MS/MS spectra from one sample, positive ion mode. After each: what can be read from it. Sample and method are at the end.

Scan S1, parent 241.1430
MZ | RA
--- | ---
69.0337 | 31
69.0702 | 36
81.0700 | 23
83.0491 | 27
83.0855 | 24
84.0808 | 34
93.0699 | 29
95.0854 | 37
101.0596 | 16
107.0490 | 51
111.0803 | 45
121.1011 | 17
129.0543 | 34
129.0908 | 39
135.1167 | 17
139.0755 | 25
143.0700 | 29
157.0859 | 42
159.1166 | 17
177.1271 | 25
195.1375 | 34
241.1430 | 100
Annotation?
Neutral losses: CH2O2 to 195.1375, CH2O2 + H2O to 177.1271, C6H10O4 to 95.0854. Small ions: 135.1167 C10H15+, 121.1011 C9H13+, 95.0854 C7H11+, 93.0699 C7H9+, 84.0808 C5H10N+, 83.0855 C6H11+, 81.0700 C6H9+, 69.0702 C5H9+. No confident formula. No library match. tR 157 s.

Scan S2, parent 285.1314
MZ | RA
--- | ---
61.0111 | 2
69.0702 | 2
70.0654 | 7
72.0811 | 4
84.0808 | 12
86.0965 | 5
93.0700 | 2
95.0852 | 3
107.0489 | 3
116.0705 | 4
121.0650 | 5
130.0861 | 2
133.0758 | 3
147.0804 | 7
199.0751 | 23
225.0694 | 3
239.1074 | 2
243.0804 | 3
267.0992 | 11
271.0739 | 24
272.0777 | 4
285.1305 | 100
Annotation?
Small ions: 133.0758 C8H9N2+, 121.0650 C8H9O+, 116.0705 C5H10NO2+, 95.0852 C7H11+, 93.0700 C7H9+, 86.0965 C5H12N+, 84.0808 C5H10N+, 72.0811 C4H10N+, 70.0654 C4H8N+, 69.0702 C5H9+. No confident formula. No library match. tR 157 s.

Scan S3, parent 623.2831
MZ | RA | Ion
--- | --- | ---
56.0500 | 10 | C3H6N+
70.0654 | 54 | C4H8N+
72.0810 | 43 | C4H10N+
74.0603 | 15 | C3H8NO+
84.0446 | 15 | C4H6NO+
84.0808 | 36 | C5H10N+
86.0965 | 65 | C5H12N+
102.0548 | 10 | C4H8NO2+
110.0711 | 12 | C5H8N3+
116.0705 | 29 | C5H10NO2+
120.0806 | 18 | C8H10N+
129.1020 | 20 | C6H13N2O+
136.0756 | 83 | C8H10NO+
146.0599 | 67 | C9H8NO+
159.0918 | 32 | C10H11N2+
188.0704 | 100 | C11H10NO2+
205.0972 | 45 | C11H13N2O2+
245.1285 | 10 | C14H17N2O2+
273.1227 | 56 | C15H17N2O3+
301.1175 | 17 | 
306.1439 | 11 | C15H20N3O4+
318.1426 | 12 | 
Best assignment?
Tentative composition C31H39N6O8+. tR 158 s.

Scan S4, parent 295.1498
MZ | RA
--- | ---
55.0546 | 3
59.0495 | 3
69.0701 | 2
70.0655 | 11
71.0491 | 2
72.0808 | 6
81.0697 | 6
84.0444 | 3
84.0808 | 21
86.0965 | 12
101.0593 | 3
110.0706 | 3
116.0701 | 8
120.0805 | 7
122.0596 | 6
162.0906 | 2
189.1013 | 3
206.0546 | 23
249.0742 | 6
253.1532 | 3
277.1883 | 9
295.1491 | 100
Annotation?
Small ions: 116.0701 C5H10NO2+, 110.0706 C5H8N3+, 86.0965 C5H12N+, 84.0808 C5H10N+, 84.0444 C4H6NO+, 81.0697 C6H9+, 72.0808 C4H10N+, 70.0655 C4H8N+, 69.0701 C5H9+, 59.0495 C3H7O+, 55.0546 C4H7+. No confident formula. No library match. tR 158 s.

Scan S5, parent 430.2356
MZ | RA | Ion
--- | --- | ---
70.0654 | 13 | C4H8N+
72.0811 | 9 | C4H10N+
84.0808 | 16 | C5H10N+
86.0965 | 19 | C5H12N+
110.0712 | 4 | C5H8N3+
116.0704 | 8 | C5H10NO2+
120.0805 | 5 | C8H10N+
255.1129 | 13 | C15H15N2O2+
273.1228 | 100 | C15H17N2O3+
274.1260 | 16 | 
Best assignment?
Tentative composition C23H32N3O5+. A better scan would help confirm this. tR 158 s.

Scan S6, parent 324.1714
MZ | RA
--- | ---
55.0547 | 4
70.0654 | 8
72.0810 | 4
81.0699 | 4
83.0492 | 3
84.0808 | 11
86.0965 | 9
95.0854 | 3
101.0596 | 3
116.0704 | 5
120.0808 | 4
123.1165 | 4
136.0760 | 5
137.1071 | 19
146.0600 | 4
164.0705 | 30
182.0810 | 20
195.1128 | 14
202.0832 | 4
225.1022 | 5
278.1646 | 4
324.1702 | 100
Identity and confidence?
Small ions: 137.1071 C8H13N2+, 136.0760 C8H10NO+, 123.1165 C9H15+, 120.0808 C8H10N+, 116.0704 C5H10NO2+, 95.0854 C7H11+, 86.0965 C5H12N+, 84.0808 C5H10N+, 81.0699 C6H9+, 72.0810 C4H10N+, 70.0654 C4H8N+, 55.0547 C4H7+. No confident formula. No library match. tR 159 s.

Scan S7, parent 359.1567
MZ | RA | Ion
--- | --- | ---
70.0653 | 3 | C4H8N+
72.0810 | 2 | C4H10N+
84.0808 | 6 | C5H10N+
86.0965 | 31 | C5H12N+
87.0995 | 2 | 
116.0705 | 2 | C5H10NO2+
120.0808 | 3 | C8H10N+
123.0439 | 5 | C7H7O2+
146.0574 | 3 | C7H9NNaO+
191.0696 | 2 | C11H11O3+
199.1802 | 12 | 
200.1835 | 2 | 
204.0630 | 45 | C9H11NNaO3+
205.0673 | 3 | 
206.0423 | 11 | C8H9NNaO4+
219.0649 | 4 | C12H11O4+
221.0659 | 3 | 
227.1747 | 4 | 
313.1059 | 8 | C16H18NaO5+
327.1325 | 3 | C16H20N2NaO4+
341.1017 | 4 | 
359.1577 | 100 | precursor
Which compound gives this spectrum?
C17H24N2NaO5+; most likely C17H24N2O5 as [M+Na]+. No structure assigned. tR 159 s.

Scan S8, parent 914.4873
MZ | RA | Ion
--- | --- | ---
70.0654 | 47 | C4H8N+
72.0811 | 27 | C4H10N+
84.0445 | 12 | C4H6NO+
84.0810 | 17 | C5H10N+
86.0964 | 100 | C5H12N+
88.0392 | 12 | C3H6NO2+
129.1022 | 9 | C6H13N2O+
143.1181 | 11 | C7H15N2O+
157.1339 | 12 | C8H17N2O+
173.0925 | 5 | C7H13N2O3+
185.1281 | 14 | C9H17N2O2+
187.1074 | 35 | C8H15N2O3+
199.1802 | 11 | C11H23N2O+
201.0872 | 9 | 
201.1229 | 9 | C9H17N2O3+
217.1185 | 20 | 
227.1759 | 5 | C12H23N2O2+
229.1179 | 9 | 
284.0872 | 18 | 
286.1390 | 5 | 
298.2108 | 5 | 
302.0973 | 26 | 
Identity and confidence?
Tentative composition C40H68N9O15+. A better scan would help confirm this. tR 159 s.

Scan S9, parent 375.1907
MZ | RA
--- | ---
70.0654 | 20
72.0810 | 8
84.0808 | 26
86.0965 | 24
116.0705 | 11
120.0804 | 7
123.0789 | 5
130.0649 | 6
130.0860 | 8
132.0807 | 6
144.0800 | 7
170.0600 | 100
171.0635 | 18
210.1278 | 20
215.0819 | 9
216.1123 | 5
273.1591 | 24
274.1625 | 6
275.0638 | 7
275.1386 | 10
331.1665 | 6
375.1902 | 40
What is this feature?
Small ions: 144.0800 C10H10N+, 132.0807 C9H10N+, 130.0649 C9H8N+, 120.0804 C8H10N+, 116.0705 C5H10NO2+, 86.0965 C5H12N+, 84.0808 C5H10N+, 72.0810 C4H10N+, 70.0654 C4H8N+. No confident formula. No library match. tR 159 s.

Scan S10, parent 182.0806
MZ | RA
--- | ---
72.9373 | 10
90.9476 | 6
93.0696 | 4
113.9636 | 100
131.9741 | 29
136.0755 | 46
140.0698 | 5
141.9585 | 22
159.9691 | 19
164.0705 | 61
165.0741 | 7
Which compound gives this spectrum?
Tentative composition C9H12NO3+. Some main peaks are unassigned, so the spectrum may be mixed. tR 159 s.

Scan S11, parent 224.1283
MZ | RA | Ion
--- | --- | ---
58.0656 | 13 | C3H8N+
60.0812 | 7 | C3H10N+
79.0543 | 12 | C6H7+
84.0444 | 11 | C4H6NO+
93.0698 | 33 | C7H9+
113.9636 | 17 | 
121.0647 | 20 | C8H9O+
121.1009 | 7 | C9H13+
136.1120 | 16 | C9H14N+
141.9588 | 12 | 
149.0962 | 7 | C10H13O+
155.9747 | 15 | 
159.9693 | 14 | 
165.0546 | 49 | C9H9O3+
165.1514 | 9 | 
177.9565 | 8 | 
179.1476 | 7 | 
182.1176 | 17 | C10H16NO2+
200.9716 | 9 | 
207.0652 | 6 | 
207.1377 | 8 | 
224.1281 | 100 | precursor
What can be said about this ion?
Tentative composition C12H18NO3+. tR 160 s.

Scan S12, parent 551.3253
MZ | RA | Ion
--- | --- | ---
56.0500 | 6 | C3H6N+
70.0654 | 80 | C4H8N+
72.0810 | 39 | C4H10N+
74.0603 | 10 | C3H8NO+
84.0443 | 21 | C4H6NO+
84.0808 | 56 | C5H10N+
86.0965 | 100 | C5H12N+
102.0550 | 13 | C4H8NO2+
107.0486 | 5 | C7H7O+
110.0714 | 19 | C5H8N3+
116.0704 | 34 | C5H10NO2+
120.0808 | 29 | C8H10N+
129.1017 | 23 | C6H13N2O+
130.0645 | 5 | C9H8N+
130.0863 | 13 | 
132.1022 | 6 | C6H14NO2+
136.0755 | 11 | C8H10NO+
191.0698 | 30 | C11H11O3+
213.1239 | 6 | C10H17N2O3+
229.1545 | 6 | C11H21N2O3+
248.1270 | 22 | C14H18NO3+
551.3234 | 75 | precursor
Identity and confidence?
Tentative composition C31H43N4O5+. A better scan would help confirm this. tR 160 s.

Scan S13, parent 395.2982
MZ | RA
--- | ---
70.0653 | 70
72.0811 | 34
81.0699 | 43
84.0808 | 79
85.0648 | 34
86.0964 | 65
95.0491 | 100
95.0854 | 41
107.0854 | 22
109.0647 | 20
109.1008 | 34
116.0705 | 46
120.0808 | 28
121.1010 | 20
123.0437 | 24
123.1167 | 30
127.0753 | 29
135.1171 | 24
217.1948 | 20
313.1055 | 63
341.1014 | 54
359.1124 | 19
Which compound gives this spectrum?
Small ions: 135.1171 C10H15+, 123.1167 C9H15+, 121.1010 C9H13+, 120.0808 C8H10N+, 116.0705 C5H10NO2+, 109.1008 C8H13+, 107.0854 C8H11+, 95.0854 C7H11+, 86.0964 C5H12N+, 84.0808 C5H10N+, 81.0699 C6H9+, 72.0811 C4H10N+, 70.0653 C4H8N+. No confident formula. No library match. tR 160 s.

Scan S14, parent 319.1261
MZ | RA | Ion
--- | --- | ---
70.0654 | 9 | C4H8N+
84.0808 | 11 | C5H10N+
86.0965 | 12 | C5H12N+
116.0707 | 6 | C5H10NO2+
124.0759 | 5 | C7H10NO+
133.0647 | 30 | C9H9O+
147.0802 | 5 | C10H11O+
148.0755 | 5 | C9H10NO+
152.0703 | 6 | C8H10NO2+
166.0859 | 7 | C9H12NO2+
173.0957 | 9 | C12H13O+
191.1064 | 5 | C12H15O2+
194.0810 | 12 | C10H12NO3+
196.0963 | 6 | C10H14NO3+
231.1105 | 31 | C11H16N2NaO2+
232.1133 | 5 | 
260.0890 | 5 | C12H15NNaO4+
273.1590 | 6 | 
277.1153 | 10 | C12H18N2NaO4+
300.1953 | 9 | 
301.1538 | 4 | 
319.1260 | 100 | precursor
Identity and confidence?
C14H20N2NaO5+; most likely C14H20N2O5 as [M+Na]+. No structure assigned. A better scan would help confirm this. tR 161 s.

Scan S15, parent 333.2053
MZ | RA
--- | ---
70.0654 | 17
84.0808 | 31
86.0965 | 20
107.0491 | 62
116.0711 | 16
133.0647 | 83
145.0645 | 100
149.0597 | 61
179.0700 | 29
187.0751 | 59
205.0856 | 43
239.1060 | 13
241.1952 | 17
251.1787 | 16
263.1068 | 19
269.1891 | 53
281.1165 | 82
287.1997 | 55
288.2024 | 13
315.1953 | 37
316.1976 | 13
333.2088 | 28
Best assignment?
Neutral losses: H2O to 315.1953, CH2O2 to 287.1997, CH2O2 + H2O to 269.1891. Small ions: 116.0711 C5H10NO2+, 86.0965 C5H12N+, 84.0808 C5H10N+, 70.0654 C4H8N+. No confident formula. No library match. tR 161 s.

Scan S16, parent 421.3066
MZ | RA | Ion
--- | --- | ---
70.0654 | 18 | C4H8N+
72.0810 | 16 | C4H10N+
84.0808 | 98 | C5H10N+
85.0840 | 5 | 
86.0965 | 24 | C5H12N+
110.0709 | 4 | 
116.0703 | 12 | C5H10NO2+
120.0806 | 12 | C8H10N+
129.1022 | 4 | C6H13N2O+
130.0862 | 38 | 
132.1023 | 7 | C6H14NO2+
152.0704 | 8 | C8H10NO2+
274.2152 | 8 | C18H28NO+
292.2263 | 100 | C18H30NO2+
293.2296 | 15 | 
376.2843 | 6 | C23H38NO3+
421.3058 | 83 | precursor
Best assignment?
Tentative composition C24H41N2O4+. A better scan would help confirm this. tR 162 s.

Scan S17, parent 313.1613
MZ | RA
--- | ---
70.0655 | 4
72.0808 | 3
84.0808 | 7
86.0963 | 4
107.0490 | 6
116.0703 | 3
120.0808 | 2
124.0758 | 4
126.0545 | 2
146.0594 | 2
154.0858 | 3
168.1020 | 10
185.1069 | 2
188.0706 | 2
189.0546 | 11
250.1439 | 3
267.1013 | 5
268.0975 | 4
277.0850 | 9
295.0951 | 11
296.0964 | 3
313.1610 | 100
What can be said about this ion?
Small ions: 116.0703 C5H10NO2+, 86.0963 C5H12N+, 84.0808 C5H10N+, 72.0808 C4H10N+, 70.0655 C4H8N+. No confident formula. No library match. tR 162 s.

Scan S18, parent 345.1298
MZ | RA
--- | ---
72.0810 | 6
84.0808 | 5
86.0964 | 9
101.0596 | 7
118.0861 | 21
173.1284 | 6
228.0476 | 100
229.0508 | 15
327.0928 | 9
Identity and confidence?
Small ions: 118.0861 C5H12NO2+, 86.0964 C5H12N+, 72.0810 C4H10N+. No confident formula. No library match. tR 163 s.

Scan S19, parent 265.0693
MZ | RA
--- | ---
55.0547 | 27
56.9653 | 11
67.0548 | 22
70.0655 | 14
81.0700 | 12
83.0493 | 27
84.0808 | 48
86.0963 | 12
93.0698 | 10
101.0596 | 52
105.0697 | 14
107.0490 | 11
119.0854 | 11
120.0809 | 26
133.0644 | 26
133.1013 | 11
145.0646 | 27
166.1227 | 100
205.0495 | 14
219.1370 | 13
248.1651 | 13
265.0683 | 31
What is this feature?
Neutral losses: C2H4O2 to 205.0495. Small ions: 119.0854 C9H11+, 105.0697 C8H9+, 93.0698 C7H9+, 86.0963 C5H12N+, 84.0808 C5H10N+, 81.0700 C6H9+, 70.0655 C4H8N+, 67.0548 C5H7+, 55.0547 C4H7+. No confident formula. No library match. tR 163 s.

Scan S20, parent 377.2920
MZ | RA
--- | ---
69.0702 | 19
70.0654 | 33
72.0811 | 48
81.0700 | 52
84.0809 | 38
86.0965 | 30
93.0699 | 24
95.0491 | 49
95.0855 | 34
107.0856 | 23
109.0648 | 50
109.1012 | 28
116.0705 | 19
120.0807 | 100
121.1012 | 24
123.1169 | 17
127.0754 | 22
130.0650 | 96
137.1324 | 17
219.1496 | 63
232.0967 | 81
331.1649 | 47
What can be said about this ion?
Small ions: 137.1324 C10H17+, 130.0650 C9H8N+, 123.1169 C9H15+, 121.1012 C9H13+, 120.0807 C8H10N+, 116.0705 C5H10NO2+, 109.1012 C8H13+, 107.0856 C8H11+, 95.0855 C7H11+, 93.0699 C7H9+, 86.0965 C5H12N+, 84.0809 C5H10N+, 81.0700 C6H9+, 72.0811 C4H10N+, 70.0654 C4H8N+, 69.0702 C5H9+. No confident formula. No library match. tR 163 s.

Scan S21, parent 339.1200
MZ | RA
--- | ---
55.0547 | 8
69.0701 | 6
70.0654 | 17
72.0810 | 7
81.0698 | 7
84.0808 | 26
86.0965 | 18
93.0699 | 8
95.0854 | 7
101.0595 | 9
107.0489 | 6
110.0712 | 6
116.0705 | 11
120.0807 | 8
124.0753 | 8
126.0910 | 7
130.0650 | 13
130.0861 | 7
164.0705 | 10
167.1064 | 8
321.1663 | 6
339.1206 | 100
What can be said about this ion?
Small ions: 130.0650 C9H8N+, 120.0807 C8H10N+, 116.0705 C5H10NO2+, 95.0854 C7H11+, 93.0699 C7H9+, 86.0965 C5H12N+, 84.0808 C5H10N+, 81.0698 C6H9+, 72.0810 C4H10N+, 70.0654 C4H8N+, 69.0701 C5H9+, 55.0547 C4H7+. No confident formula. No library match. tR 164 s.

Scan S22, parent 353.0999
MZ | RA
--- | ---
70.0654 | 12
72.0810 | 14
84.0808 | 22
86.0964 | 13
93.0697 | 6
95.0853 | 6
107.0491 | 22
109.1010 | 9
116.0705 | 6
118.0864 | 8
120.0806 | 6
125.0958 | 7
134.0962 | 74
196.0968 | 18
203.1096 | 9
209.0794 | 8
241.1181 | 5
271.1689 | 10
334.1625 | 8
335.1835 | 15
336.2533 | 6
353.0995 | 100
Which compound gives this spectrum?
Small ions: 134.0962 C9H12N+, 120.0806 C8H10N+, 118.0864 C5H12NO2+, 116.0705 C5H10NO2+, 109.1010 C8H13+, 95.0853 C7H11+, 93.0697 C7H9+, 86.0964 C5H12N+, 84.0808 C5H10N+, 72.0810 C4H10N+, 70.0654 C4H8N+. Candidate ion formulas, none certain: C12H21N2O8S+, score 0.13. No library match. tR 165 s.

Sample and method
Source: Mus musculus
Instrument: Q Exactive
Study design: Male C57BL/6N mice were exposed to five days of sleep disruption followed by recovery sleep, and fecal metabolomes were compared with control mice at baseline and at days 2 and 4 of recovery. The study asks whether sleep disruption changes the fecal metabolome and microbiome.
Strain: C57BL/6N
Method: C18 UHPLC, Q Exactive, positive mode
Material: feces
Study: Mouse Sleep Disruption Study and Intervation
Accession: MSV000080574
